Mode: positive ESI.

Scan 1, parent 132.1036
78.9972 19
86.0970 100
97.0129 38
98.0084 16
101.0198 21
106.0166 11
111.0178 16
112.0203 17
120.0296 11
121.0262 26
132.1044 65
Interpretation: Best ion formula, uncertain: C6H14NO2+. A better scan would help confirm this. Eluted at 9.5 min.

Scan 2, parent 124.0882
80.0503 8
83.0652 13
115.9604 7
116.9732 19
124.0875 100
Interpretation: The ion is C6H10N3+. A better scan would help confirm this. Eluted at 9.6 min.

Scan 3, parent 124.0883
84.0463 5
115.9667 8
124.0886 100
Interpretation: Best ion formula, uncertain: C6H10N3+. A better scan would help confirm this. Eluted at 9.8 min.

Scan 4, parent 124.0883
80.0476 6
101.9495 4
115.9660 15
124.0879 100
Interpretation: The ion is C6H10N3+. A better scan would help confirm this. Eluted at 9.9 min.

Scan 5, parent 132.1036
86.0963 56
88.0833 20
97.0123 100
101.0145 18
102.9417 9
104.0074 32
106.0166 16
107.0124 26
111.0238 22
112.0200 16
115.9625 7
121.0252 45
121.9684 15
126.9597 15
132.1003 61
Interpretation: The ion is C6H14NO2+. A better scan would help confirm this. Much of the strong signal is not assigned to this ion. Eluted at 9.9 min.

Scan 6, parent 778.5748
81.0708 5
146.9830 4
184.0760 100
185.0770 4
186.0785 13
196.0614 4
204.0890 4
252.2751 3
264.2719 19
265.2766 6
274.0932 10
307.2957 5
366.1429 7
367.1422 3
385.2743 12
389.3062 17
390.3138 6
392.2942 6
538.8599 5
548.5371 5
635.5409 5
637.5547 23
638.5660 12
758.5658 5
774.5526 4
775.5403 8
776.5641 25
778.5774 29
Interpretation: Best ion formula, uncertain: C45H81NO7P+. Likely class: Glycerophospholipids. Estimated probability 0.80. Eluted at 9.5 min.
Annotated peaks: 81.0708: C6H9+; 264.2719: C18H34N+; 389.3062: C25H41O3+; 390.3138: C21H45NO3P+; 638.5660: C39H77NO3P+; 778.5774: precursor

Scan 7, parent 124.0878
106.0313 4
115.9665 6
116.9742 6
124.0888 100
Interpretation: Best ion formula, uncertain: C6H10N3+. A better scan would help confirm this. Eluted at 9.6 min.

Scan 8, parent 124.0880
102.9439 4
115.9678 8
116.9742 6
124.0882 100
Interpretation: The ion is C6H10N3+. A better scan would help confirm this. Eluted at 9.9 min.

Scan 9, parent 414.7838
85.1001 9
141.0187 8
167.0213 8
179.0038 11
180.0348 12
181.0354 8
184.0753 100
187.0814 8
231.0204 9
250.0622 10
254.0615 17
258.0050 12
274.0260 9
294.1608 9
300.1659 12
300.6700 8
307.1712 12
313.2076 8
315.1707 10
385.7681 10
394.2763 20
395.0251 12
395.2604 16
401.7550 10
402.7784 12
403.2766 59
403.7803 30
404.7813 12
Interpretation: By mass alone: 85.1001 C6H13+. No confident formula. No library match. Eluted at 9.6 min.

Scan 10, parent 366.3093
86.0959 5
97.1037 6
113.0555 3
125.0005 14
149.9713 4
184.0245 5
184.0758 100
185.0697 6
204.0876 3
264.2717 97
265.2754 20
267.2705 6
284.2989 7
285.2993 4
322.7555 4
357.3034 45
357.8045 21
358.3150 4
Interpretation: By mass alone: 97.1037 C7H13+, 86.0959 C5H12N+. No confident formula. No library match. Eluted at 9.4 min.

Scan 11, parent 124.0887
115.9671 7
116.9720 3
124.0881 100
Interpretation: Best ion formula, uncertain: C6H10N3+. A better scan would help confirm this. Eluted at 9.8 min.

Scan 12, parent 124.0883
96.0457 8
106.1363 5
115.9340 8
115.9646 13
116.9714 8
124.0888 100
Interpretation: The ion is C6H10N3+. A better scan would help confirm this. Eluted at 9.7 min.

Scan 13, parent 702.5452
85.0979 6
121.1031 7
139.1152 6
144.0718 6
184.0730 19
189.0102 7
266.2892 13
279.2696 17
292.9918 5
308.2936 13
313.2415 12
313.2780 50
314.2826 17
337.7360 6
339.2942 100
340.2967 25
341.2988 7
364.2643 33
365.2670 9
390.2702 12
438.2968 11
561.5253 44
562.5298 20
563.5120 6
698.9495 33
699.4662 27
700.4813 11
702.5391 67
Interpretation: Mass differences fit C2H8NO4P to 561.5253. By mass alone: 121.1031 C9H13+. No confident formula. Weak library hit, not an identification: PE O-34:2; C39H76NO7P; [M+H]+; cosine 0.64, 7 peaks. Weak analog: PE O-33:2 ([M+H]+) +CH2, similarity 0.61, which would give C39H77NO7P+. Eluted at 9.7 min.

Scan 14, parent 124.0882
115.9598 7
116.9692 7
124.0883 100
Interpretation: Best ion formula, uncertain: C6H10N3+. A better scan would help confirm this. Eluted at 9.4 min.

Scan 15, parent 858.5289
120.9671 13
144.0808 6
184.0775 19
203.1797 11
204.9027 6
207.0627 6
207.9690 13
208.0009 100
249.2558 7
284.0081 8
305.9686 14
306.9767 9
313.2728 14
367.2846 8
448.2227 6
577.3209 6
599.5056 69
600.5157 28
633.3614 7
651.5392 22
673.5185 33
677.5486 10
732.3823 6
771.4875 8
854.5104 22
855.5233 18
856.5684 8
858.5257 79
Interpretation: C46H78NNaO10P+; most likely C46H78NO10P as [M+Na]+. No structure assigned. Estimated probability 0.74. Eluted at 9.8 min.
Annotated peaks: 184.0775: C12H10NO+; 207.0627: C9H12NaO4+; 305.9686: C8H5NO10P+; 858.5257: precursor

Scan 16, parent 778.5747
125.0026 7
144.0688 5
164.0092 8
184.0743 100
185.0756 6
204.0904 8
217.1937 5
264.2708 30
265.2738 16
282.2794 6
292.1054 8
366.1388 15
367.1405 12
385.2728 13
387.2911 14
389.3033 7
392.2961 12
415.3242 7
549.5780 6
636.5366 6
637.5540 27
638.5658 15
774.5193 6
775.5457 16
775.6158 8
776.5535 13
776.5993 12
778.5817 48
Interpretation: Best ion formula, uncertain: C45H81NO7P+. Estimated probability 0.74. Eluted at 9.7 min.
Annotated peaks: 125.0026: C2H6O4P+; 184.0743: C5H15NO4P+; 264.2708: C18H34N+; 282.2794: C18H36NO+; 387.2911: C25H39O3+; 415.3242: C27H43O3+; 638.5658: C39H77NO3P+; 778.5817: precursor

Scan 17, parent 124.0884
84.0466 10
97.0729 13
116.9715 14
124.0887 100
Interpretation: Best ion formula, uncertain: C6H10N3+. A better scan would help confirm this. Eluted at 9.4 min.

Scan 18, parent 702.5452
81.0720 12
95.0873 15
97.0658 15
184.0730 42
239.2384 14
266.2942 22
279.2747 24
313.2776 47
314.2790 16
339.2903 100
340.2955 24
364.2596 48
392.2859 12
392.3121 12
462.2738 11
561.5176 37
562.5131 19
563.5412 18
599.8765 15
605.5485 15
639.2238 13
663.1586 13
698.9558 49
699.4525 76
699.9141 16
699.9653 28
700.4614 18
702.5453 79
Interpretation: Best ion formula, uncertain: C39H77NO7P+. Estimated probability 0.76. Eluted at 9.7 min.
Annotated peaks: 81.0720: C6H9+; 95.0873: C7H11+; 97.0658: C6H9O+; 184.0730: C5H15NO4P+; 239.2384: C16H31O+; 313.2776: C19H37O3+; 339.2903: C21H39O3+; 702.5453: precursor

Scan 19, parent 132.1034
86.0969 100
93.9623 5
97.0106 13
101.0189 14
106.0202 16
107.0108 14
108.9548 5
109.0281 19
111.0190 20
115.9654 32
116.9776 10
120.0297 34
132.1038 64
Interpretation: C6H14NO2+; most likely C6H13NO2 as [M+H]+. No structure assigned. Eluted at 9.6 min.

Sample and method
Species: Mus musculus
Instrument: maXis
Material: brain
Treatment: poly I:C, Streptococcus
Title: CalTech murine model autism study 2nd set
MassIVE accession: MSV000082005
